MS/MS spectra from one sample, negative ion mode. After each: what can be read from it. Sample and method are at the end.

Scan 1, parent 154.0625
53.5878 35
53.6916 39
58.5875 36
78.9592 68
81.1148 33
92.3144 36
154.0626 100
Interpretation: Best ion formula, uncertain: C6H8N3O2-. This scan alone may not settle the call. Some main peaks are unassigned, so the spectrum may be mixed. tR 348 s. Energy setting: 30.

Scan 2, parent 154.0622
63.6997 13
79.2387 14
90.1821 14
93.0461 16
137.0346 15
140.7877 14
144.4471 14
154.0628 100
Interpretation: Ion formula C6H8N3O2-; adduct and structure open. This scan alone may not settle the call. tR 334 s. Energy setting: 30.

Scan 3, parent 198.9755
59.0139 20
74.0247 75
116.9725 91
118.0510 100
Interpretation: Probably not a sample metabolite as such: salt cluster ion, C4H6O4ClNa2-. (p = 0.95). tR 247 s. Energy setting: 40.

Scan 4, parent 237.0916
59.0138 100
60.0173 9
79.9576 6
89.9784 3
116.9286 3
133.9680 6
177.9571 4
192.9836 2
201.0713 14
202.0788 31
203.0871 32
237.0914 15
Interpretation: Tentative formulas, best first: C16H13O2- (61% of fragment height). If right, neutral C16H14O2, [M-H]-. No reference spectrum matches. The spectrum may be mixed. tR 263 s. Energy setting: 40.

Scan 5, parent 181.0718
59.0137 100 C2H3O2-
71.0142 41 C3H3O2-
89.0244 20 C3H5O3- (loss of C3H8O3)
101.0239 23 C4H5O3- (loss of C2H8O3)
181.0721 29 C6H13O6- (precursor)
Interpretation: [M-H]- of C6H14O6; a weak lead is Mannitol, OCC(O)C(O)C(O)C(O)CO or something close to it. (p = 0.63). tR 265 s. Energy setting: 40.
Structure candidates for C6H14O6 [M-H]-, most likely first: Mannitol, OCC(O)C(O)C(O)C(O)CO, p=63%; 2-(hydroxymethyl)pentane-1,2,3,4,5-pentol, OCC(O)C(O)C(O)(CO)CO, p=5%; hexane-1,1,2,4,5,6-hexol, OCC(O)C(O)CC(O)C(O)O, p=3%; hexane-1,2,3,4,5,5-hexol, CC(O)(O)C(O)C(O)C(O)CO, p=3%; not listed, p=26%

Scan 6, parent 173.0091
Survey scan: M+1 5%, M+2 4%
51.0188 3
78.9601 3
85.0296 100 C4H5O2- (loss of C2O4)
100.1295 3
111.0087 11 C5H3O3- (loss of CH2O3)
129.0195 21 C5H5O4- (loss of CO2)
154.9478 22
173.0089 3 C6H5O6- (precursor)
Interpretation: [M-H]- of C6H6O6, probably Aconitic acid, O=C(O)C=C(CC(=O)O)C(=O)O. (p = 0.86). tR 354 s. Energy setting: 40.
Structure candidates for C6H6O6 [M-H]-, most likely first: Aconitic acid, O=C(O)C=C(CC(=O)O)C(=O)O, p=86%; not listed, p=14%

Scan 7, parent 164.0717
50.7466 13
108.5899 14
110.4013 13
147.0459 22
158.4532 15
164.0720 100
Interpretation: Ion formula C9H10NO2-; adduct and structure open. This scan alone may not settle the call. tR 342 s. Energy setting: 10.

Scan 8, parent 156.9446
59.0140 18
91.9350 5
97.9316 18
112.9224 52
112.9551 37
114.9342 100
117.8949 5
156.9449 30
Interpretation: Probably not a sample metabolite as such: nickel adduct ion, NiC5H2NNa-. (p = 0.86) The spectrum may be mixed. tR 252 s. Energy setting: 40.

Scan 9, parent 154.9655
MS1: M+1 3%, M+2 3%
75.0088 33 C2H3O3- (loss of SO3)
78.9590 2
96.9602 100 HO4S- hydrogen sulfate
154.9656 35 C2H3O6S- (precursor)
Interpretation: [M-H]- of C2H4O6S, probably 2-(sulfooxy)acetic acid, O=C(O)COS(=O)(=O)O. (p = 0.79). tR 353 s. Energy setting: 40.
Structure candidates for C2H4O6S [M-H]-, most likely first: 2-(sulfooxy)acetic acid, O=C(O)COS(=O)(=O)O, p=79%; not listed, p=21%

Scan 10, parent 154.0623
64.5777 22
137.0353 26 C6H5N2O2- (loss of NH3)
154.0626 100 C6H8N3O2- (precursor)
Interpretation: Ion formula C6H8N3O2-; adduct and structure open. This scan alone may not settle the call. (p = 0.98). tR 372 s. Energy setting: 30.

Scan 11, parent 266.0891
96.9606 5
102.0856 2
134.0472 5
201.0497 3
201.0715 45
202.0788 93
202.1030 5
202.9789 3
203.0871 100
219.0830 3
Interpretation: Best ion formula, uncertain: C10H12N5O4-. Some main peaks are unassigned, so the spectrum may be mixed. tR 343 s. Energy setting: 50.

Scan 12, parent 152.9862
71.0140 11 C3H3O2- (loss of H2O3S)
79.9576 3
80.9653 100 HO3S- (loss of C3H4O2)
134.9761 2
152.9863 51 C3H5O5S- (precursor)
Interpretation: [M-H]- of C3H6O5S; best candidate, uncertain: 3-Sulfopropanoic acid, O=C(O)CCS(=O)(=O)O. (p = 0.58). tR 344 s. Energy setting: 40.
Structure candidates for C3H6O5S [M-H]-, most likely first: 3-Sulfopropanoic acid, O=C(O)CCS(=O)(=O)O, p=58%; 3-hydroxy-2-oxopropane-1-sulfonic acid, O=C(CO)CS(=O)(=O)O, p=5%; not listed, p=37%

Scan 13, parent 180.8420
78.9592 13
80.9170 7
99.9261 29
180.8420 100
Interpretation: Likely inorganic or metal-containing ion. (p = 0.80). tR 385 s. Energy setting: 40.

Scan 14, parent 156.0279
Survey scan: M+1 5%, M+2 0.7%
59.0139 11 C2H3O2- (loss of C2H4NNaO2)
74.0247 100 C2H4NO2- (loss of C2H3NaO2)
Interpretation: [M-H+HCOONa]- of C3H7NO2; best candidate, uncertain: beta-Alanine, NCCC(=O)O. Another ion of the same compound would help confirm this. (p = 0.62). tR 267 s. Energy setting: 40.

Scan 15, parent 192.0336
52.9567 4
59.0139 100 C2H3O2-
84.0450 4
132.9705 13
176.9603 10
Interpretation: C6H10NO4S-; most likely C6H11NO4S as [M-H]-. No structure assigned. (p = 0.71) The spectrum may be mixed. tR 222 s. Energy setting: 40.

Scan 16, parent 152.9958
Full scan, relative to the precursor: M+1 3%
60.3304 4
65.6356 4
78.9591 88 O3P- (loss of C3H6O2)
82.6421 4
96.9696 14 H2O4P- (loss of C3H4O)
152.9959 100 C3H6O5P- (precursor)
Interpretation: Ion formula C3H6O5P-; adduct and structure open. (p = 0.99). tR 302 s. Energy setting: 40.

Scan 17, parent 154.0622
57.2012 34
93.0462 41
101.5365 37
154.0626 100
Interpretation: Ion formula C6H8N3O2-; adduct and structure open. This scan alone may not settle the call. tR 339 s. Energy setting: 30.

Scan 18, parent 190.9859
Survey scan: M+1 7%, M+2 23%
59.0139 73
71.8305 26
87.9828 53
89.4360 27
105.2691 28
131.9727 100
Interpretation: Likely inorganic or metal-containing ion. (p = 0.80). tR 262 s. Energy setting: 40.

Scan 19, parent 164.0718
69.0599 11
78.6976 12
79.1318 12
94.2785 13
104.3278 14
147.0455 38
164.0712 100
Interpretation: Ion formula C9H10NO2-; adduct and structure open. This scan alone may not settle the call. tR 353 s. Energy setting: 10.

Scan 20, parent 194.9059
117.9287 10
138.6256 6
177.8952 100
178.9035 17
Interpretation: Likely inorganic or metal-containing ion. (p = 0.80). tR 266 s. Energy setting: 40.

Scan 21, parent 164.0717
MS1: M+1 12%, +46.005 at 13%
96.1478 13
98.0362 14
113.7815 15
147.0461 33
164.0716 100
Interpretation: Ion formula C9H10NO2-; adduct and structure open. This scan alone may not settle the call. tR 315 s. Energy setting: 10.

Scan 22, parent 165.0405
57.0347 7 C3H5O-
59.0140 14 C2H3O2- acetate or sugar cross-ring ion
75.0088 100 C2H3O3- (loss of C3H6O3)
99.0087 7 C4H3O3- (loss of CH6O3)
109.0325 5
147.0296 8 C5H7O5- (loss of H2O)
149.0099 11 C4H5O6- (loss of CH4)
165.0410 56 C5H9O6- (precursor)
Interpretation: [M-H]- of C5H10O6, probably Xylonic acid, O=C(O)C(O)C(O)C(O)CO. (p = 0.74). tR 303 s. Energy setting: 40.
Structure candidates for C5H10O6 [M-H]-, most likely first: Xylonic acid, O=C(O)C(O)C(O)C(O)CO, p=74%; not listed, p=26%

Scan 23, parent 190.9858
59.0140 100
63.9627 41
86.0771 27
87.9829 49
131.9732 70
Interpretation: Likely inorganic or metal-containing ion. This scan alone may not settle the call. (p = 0.78). tR 256 s. Energy setting: 40.

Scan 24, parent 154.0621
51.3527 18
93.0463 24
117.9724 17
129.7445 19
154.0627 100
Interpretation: Ion formula C6H8N3O2-; adduct and structure open. This scan alone may not settle the call. tR 359 s. Energy setting: 30.

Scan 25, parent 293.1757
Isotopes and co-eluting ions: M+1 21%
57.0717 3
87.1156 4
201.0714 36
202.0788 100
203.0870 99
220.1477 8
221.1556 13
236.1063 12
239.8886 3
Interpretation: Best ion formula, uncertain: C17H25O4-. Some main peaks are unassigned, so the spectrum may be mixed. tR 221 s. Energy setting: 40.

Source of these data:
MS platform: Thermo Orbitrap Exploris 120
Run type: pooled QC
This injection: chromatography: HILIC; Atlantis Premier BEH Z-HILIC Column (2.1 × 100 mm, 1.7 μm); material: Colon
Project: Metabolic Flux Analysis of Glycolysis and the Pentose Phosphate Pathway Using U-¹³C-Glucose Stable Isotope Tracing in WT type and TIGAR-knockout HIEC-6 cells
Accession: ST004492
